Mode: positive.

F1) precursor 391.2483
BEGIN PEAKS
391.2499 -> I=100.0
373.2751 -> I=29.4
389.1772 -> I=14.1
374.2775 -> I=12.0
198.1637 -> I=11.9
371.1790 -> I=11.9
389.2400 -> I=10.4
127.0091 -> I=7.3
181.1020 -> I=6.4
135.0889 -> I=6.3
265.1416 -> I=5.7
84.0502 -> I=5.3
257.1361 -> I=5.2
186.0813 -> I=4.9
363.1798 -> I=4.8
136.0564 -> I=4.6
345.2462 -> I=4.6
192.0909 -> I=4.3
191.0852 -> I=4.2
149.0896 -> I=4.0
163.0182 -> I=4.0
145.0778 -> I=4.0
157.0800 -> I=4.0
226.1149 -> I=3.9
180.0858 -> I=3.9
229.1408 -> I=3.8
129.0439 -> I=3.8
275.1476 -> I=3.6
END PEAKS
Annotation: Fragments with one fitting formula: 129.0439 C8H5N2+. RT = 3.7 min

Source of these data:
Source given for the study: Several mushrooms species
Mass spectrometer: impact HD
Sample: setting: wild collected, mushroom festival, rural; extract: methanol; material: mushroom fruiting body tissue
Title: Mount Pisgah Mushrooms 2019 Samples
